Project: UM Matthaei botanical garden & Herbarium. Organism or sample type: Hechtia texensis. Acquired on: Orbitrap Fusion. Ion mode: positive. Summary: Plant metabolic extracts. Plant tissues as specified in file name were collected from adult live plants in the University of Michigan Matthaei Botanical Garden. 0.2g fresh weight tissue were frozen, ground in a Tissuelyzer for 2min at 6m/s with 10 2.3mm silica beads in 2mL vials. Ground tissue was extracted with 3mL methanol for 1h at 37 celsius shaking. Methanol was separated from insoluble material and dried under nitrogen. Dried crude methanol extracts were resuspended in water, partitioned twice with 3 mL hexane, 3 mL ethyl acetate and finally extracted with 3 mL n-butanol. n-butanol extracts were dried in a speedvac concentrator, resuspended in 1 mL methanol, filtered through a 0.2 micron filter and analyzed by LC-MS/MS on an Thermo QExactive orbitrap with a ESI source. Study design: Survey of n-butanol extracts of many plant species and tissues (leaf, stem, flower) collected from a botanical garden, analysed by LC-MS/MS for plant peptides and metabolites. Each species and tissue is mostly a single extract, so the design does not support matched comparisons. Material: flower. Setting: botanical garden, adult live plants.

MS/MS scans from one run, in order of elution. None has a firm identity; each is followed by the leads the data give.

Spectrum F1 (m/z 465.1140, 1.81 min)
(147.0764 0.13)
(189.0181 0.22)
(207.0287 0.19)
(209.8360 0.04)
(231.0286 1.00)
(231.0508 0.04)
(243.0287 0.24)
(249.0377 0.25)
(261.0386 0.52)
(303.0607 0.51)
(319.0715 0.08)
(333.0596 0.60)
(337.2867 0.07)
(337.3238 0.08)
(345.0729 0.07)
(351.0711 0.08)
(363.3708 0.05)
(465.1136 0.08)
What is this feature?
Precursor loses C6H10O5 to 303.0607. Tentative formulas, best first: C20H21N2O11+ (80% of fragment height); C21H17N6O7+ (87% of fragment height). The first would be C20H20N2O11 as [M+H]+. Under C20H21N2O11+: peaks explained: 351.0711 C16H15O9+, 345.0729 C16H13N2O7+, 333.0596 C16H13O8+, 319.0715 C18H11N2O4+, 303.0607 C14H11N2O6+, 261.0386 C13H9O6+, 243.0287 C13H7O5+, 231.0286 C12H7O5+, 207.0287 C10H7O5+, 147.0764 C5H11N2O3+.

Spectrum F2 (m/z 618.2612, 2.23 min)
(59.0110 0.04)
(69.9430 0.05)
(82.8733 0.05)
(85.0288 0.07) (C4H5O2+)
(86.0969 0.62) (C5H12N+)
(121.1298 0.05)
(125.9791 0.04)
(127.0391 0.11)
(132.1018 1.00) (C6H14NO2+)
(145.0493 0.15) (C6H9O4+)
(163.0596 0.17) (C6H11O5+)
(199.0324 0.05)
(209.8333 0.05)
(272.9247 0.06)
(272.9525 0.06)
(298.0291 0.05)
(336.9074 0.05)
(337.2796 0.11)
(337.3197 0.12)
(390.9151 0.05)
What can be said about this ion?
Best ion formula, uncertain: C24H44NO17+.
Chance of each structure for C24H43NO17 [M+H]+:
- CC=CC(O)C(N)COC1OC(CO)C(OC2OC(CO)C(OC3OC(CO)C(O)C(O)C3O)C(O)C2O)C(O)C1O (0.10)
- not listed (0.90)

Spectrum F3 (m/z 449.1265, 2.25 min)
(52.0174 0.03)
(62.8871 0.03)
(183.8658 0.03)
(185.0417 0.29) (C6H10NaO5+)
(191.1888 0.04)
(199.2542 0.03)
(217.1430 0.03)
(220.1918 0.03)
(287.0733 1.00) (C10H16NaO8+)
(287.1057 0.05)
(315.1328 0.04)
(337.2764 0.06)
(377.9979 0.04)
(427.3611 0.05)
(449.1258 0.86) (precursor)
What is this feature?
Best ion formula, uncertain: C16H26NaO13+.
Chance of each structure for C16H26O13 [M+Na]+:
- COCC(O)C1(CC(O)CO)OC(=O)C(OC2OC(CO)C(O)C(O)C2O)=C1O (0.16)
- COC(=O)C1(C)OC2OC(CO)C(OC3OC(CO)C(O)C(O)C3O)C(O)C2O1 (0.12)
- COC1=C(OC2OC(CO)C(O)C(O)C2O)C(=O)OC1(CC(O)CO)C(O)CO (0.09)
- 2,3-Di-O-acyltrehalose, CC(=O)OC1C(OC2OC(CO)C(O)C(O)C2O)OC(CO)C(O)C1OC(C)=O (0.07)
- not listed (0.56)
